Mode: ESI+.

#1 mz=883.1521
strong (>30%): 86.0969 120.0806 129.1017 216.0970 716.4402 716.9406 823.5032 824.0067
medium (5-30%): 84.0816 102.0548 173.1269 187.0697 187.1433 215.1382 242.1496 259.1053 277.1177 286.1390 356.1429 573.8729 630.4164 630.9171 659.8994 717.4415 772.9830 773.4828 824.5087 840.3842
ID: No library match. No confident formula. By mass alone: 120.0806 C8H10N+, 102.0548 C4H8NO2+, 86.0969 C5H12N+. Often a marker: 120.0806 (phenylalanine immonium), 86.0969 (leucine or isoleucine immonium); isomers are possible. Retention 4.7 min.

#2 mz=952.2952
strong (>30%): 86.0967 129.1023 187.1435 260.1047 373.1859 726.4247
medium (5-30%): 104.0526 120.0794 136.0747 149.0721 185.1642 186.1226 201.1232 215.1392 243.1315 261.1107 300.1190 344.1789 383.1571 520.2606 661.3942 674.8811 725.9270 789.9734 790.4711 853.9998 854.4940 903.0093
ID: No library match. No confident formula. By mass alone: 86.0967 C5H12N+. Often a marker: 86.0967 (leucine or isoleucine immonium); isomers are possible. Retention 3.9 min.

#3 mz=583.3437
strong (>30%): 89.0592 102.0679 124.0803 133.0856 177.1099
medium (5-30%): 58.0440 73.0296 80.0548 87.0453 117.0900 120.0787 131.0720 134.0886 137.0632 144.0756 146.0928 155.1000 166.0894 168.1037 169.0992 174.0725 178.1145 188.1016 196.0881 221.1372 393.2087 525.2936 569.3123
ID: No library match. No confident formula. By mass alone: 133.0856 C6H13O3+, 89.0592 C4H9O2+. Often a marker: 133.0856 (polyethylene glycol unit), 89.0592 (polyethylene glycol unit); isomers are possible. Retention 4.6 min.

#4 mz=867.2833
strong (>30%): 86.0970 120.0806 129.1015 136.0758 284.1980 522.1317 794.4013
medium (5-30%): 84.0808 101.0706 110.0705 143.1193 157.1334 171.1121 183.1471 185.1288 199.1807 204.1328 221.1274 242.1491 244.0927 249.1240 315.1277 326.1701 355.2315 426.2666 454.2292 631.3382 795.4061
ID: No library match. No confident formula. By mass alone: 157.1334 C8H17N2O+, 136.0758 C8H10NO+, 120.0806 C8H10N+, 110.0705 C5H8N3+, 101.0706 C4H9N2O+, 86.0970 C5H12N+, 84.0808 C5H10N+. Often a marker: 136.0758 (tyrosine immonium), 120.0806 (phenylalanine immonium), 110.0705 (histidine immonium); isomers are possible. Retention 5.1 min.

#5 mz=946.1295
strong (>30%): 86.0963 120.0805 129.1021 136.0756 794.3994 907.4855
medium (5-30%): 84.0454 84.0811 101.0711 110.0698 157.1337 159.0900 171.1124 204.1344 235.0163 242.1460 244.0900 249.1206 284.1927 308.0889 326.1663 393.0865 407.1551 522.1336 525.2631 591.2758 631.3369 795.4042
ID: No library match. No confident formula. By mass alone: 171.1124 C8H15N2O2+, 157.1337 C8H17N2O+, 136.0756 C8H10NO+, 120.0805 C8H10N+, 101.0711 C4H9N2O+, 86.0963 C5H12N+, 84.0811 C5H10N+. Often a marker: 136.0756 (tyrosine immonium), 120.0805 (phenylalanine immonium), 86.0963 (leucine or isoleucine immonium); isomers are possible. Retention 5.1 min.

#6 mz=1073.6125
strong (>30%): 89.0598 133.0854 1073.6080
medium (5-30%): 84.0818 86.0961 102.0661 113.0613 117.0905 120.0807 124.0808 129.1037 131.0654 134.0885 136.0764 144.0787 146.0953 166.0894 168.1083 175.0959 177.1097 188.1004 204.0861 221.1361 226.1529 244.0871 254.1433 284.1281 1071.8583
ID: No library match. No confident formula. By mass alone: 133.0854 C6H13O3+, 120.0807 C8H10N+, 102.0661 C3H8N3O+, 89.0598 C4H9O2+, 86.0961 C5H12N+. Often a marker: 133.0854 (polyethylene glycol unit), 120.0807 (phenylalanine immonium), 89.0598 (polyethylene glycol unit); isomers are possible. Retention 4.9 min.

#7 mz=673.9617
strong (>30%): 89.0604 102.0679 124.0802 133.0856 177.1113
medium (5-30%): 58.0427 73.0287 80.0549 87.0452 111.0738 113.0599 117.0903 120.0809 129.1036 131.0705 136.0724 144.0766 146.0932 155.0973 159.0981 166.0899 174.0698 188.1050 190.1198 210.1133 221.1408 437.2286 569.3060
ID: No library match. No confident formula. By mass alone: 144.0766 C5H10N3O2+, 133.0856 C6H13O3+, 131.0705 C6H11O3+, 120.0809 C8H10N+, 113.0599 C6H9O2+, 73.0287 C3H5O2+. Often a marker: 133.0856 (polyethylene glycol unit); isomers are possible. Retention 5.0 min.

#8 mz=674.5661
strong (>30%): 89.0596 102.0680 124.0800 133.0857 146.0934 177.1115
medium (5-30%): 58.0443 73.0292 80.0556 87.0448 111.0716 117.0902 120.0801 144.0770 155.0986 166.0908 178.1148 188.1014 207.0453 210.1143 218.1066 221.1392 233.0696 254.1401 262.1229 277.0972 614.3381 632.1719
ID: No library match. No confident formula. By mass alone: 133.0857 C6H13O3+, 120.0801 C8H10N+, 89.0596 C4H9O2+. Often a marker: 133.0857 (polyethylene glycol unit), 89.0596 (polyethylene glycol unit); isomers are possible. Retention 4.9 min.

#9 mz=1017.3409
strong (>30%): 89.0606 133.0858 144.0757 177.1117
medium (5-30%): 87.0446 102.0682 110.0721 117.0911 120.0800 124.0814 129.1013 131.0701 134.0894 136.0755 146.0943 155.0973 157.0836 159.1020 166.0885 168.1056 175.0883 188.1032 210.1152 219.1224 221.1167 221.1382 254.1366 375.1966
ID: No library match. No confident formula. By mass alone: 144.0757 C5H10N3O2+, 136.0755 C8H10NO+, 133.0858 C6H13O3+, 131.0701 C6H11O3+, 120.0800 C8H10N+, 117.0911 C6H13O2+, 87.0446 C4H7O2+. Often a marker: 133.0858 (polyethylene glycol unit); isomers are possible. Retention 4.9 min.

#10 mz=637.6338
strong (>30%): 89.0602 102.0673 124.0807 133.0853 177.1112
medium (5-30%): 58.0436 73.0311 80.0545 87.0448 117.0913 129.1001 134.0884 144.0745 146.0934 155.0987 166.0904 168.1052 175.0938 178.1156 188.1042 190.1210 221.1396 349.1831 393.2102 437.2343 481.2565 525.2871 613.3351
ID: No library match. No confident formula. By mass alone: 117.0913 C6H13O2+, 89.0602 C4H9O2+. Often a marker: 89.0602 (polyethylene glycol unit); isomers are possible. Retention 4.6 min.

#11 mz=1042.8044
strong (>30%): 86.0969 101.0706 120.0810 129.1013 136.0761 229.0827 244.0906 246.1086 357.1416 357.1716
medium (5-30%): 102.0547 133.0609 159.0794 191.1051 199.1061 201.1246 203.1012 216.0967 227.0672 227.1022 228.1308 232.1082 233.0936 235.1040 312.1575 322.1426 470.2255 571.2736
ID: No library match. No confident formula. By mass alone: 136.0761 C8H10NO+, 120.0810 C8H10N+, 102.0547 C4H8NO2+, 101.0706 C4H9N2O+, 86.0969 C5H12N+. Often a marker: 136.0761 (tyrosine immonium), 120.0810 (phenylalanine immonium), 86.0969 (leucine or isoleucine immonium); isomers are possible. Retention 5.0 min.

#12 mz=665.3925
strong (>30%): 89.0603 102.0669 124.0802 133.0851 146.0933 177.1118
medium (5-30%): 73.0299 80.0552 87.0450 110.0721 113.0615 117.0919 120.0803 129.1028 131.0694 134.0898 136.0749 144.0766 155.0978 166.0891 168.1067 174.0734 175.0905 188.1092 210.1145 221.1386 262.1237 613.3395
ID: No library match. No confident formula. By mass alone: 144.0766 C5H10N3O2+, 120.0803 C8H10N+. Retention 5.0 min.

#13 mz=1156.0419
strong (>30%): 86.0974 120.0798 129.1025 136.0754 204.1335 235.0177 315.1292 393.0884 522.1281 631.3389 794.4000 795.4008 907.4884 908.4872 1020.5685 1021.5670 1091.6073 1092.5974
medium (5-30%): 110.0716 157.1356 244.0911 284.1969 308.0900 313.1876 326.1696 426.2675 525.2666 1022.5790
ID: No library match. No confident formula. By mass alone: 136.0754 C8H10NO+, 120.0798 C8H10N+. Often a marker: 136.0754 (tyrosine immonium), 120.0798 (phenylalanine immonium); isomers are possible. Retention 5.1 min.

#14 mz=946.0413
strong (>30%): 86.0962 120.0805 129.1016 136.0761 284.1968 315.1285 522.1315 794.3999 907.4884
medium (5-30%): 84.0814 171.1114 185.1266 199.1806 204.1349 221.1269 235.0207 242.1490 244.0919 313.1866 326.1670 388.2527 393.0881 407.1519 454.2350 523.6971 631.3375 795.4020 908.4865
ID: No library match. No confident formula. By mass alone: 136.0761 C8H10NO+, 120.0805 C8H10N+, 86.0962 C5H12N+. Often a marker: 136.0761 (tyrosine immonium), 120.0805 (phenylalanine immonium), 86.0962 (leucine or isoleucine immonium); isomers are possible. Retention 5.1 min.

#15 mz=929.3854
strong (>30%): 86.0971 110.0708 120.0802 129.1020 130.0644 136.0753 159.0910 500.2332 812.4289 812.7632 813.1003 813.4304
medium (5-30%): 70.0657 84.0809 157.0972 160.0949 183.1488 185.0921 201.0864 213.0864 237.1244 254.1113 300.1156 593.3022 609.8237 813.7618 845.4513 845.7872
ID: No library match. No confident formula. By mass alone: 159.0910 C10H11N2+, 157.0972 C7H13N2O2+, 136.0753 C8H10NO+, 130.0644 C9H8N+, 120.0802 C8H10N+, 110.0708 C5H8N3+, 84.0809 C5H10N+, 70.0657 C4H8N+. Often a marker: 159.0910 (tryptophan immonium), 136.0753 (tyrosine immonium), 130.0644 (indole methylene); isomers are possible. Retention 4.8 min.

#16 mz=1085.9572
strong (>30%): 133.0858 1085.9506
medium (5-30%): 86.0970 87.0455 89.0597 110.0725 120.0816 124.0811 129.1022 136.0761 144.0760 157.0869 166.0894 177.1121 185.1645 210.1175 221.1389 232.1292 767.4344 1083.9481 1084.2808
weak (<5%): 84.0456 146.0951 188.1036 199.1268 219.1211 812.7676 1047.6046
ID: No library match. No confident formula. By mass alone: 144.0760 C5H10N3O2+, 136.0761 C8H10NO+, 133.0858 C6H13O3+, 89.0597 C4H9O2+. Often a marker: 136.0761 (tyrosine immonium), 133.0858 (polyethylene glycol unit), 89.0597 (polyethylene glycol unit); isomers are possible. Retention 4.8 min.

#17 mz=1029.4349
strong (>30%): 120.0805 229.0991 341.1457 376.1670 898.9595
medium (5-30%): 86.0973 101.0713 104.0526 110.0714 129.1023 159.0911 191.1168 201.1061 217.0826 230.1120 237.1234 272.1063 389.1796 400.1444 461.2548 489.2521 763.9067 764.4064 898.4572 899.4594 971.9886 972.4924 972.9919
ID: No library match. No confident formula. By mass alone: 159.0911 C10H11N2+, 120.0805 C8H10N+, 101.0713 C4H9N2O+. Often a marker: 159.0911 (tryptophan immonium), 120.0805 (phenylalanine immonium); isomers are possible. Retention 4.6 min.

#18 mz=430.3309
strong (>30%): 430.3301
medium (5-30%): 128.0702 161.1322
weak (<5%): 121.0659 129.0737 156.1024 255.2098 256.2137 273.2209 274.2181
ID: Ion C27H44NO3+, likely [M+H]+ of C27H43NO3; structure open. Class: Steroids and steroid derivatives. Confidence 0.86. Retention 4.2 min.
Annotated peaks: 430.3301: C27H44NO3+ (precursor); 273.2209: C19H29O+ (C8H15NO2 lost); 255.2098: C19H27+ (C8H17NO3 lost); 161.1322: C12H17+; 156.1024: C8H14NO2+; 128.0702: C6H10NO2+

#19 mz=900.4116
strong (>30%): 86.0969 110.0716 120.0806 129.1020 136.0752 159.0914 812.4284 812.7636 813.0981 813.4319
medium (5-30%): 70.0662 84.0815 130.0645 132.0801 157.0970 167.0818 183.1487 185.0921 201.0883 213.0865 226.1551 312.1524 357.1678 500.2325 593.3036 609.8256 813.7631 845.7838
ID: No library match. No confident formula. By mass alone: 159.0914 C10H11N2+, 157.0970 C7H13N2O2+, 136.0752 C8H10NO+, 132.0801 C9H10N+, 130.0645 C9H8N+, 120.0806 C8H10N+, 86.0969 C5H12N+. Often a marker: 159.0914 (tryptophan immonium), 136.0752 (tyrosine immonium), 130.0645 (indole methylene); isomers are possible. Retention 4.7 min.

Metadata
Sample origin: Homo sapiens
Acquired on: impact
Study design: Metabolomics of intestinal biopsies from people with inflammatory bowel disease (IBD), sampled at several time points. Runs include blanks, solvent tests, standard mixes and a pooled QC alongside the biopsy samples.
Run details: material: intestinal biopsy; clinical group: inflammatory bowel disease
Accession: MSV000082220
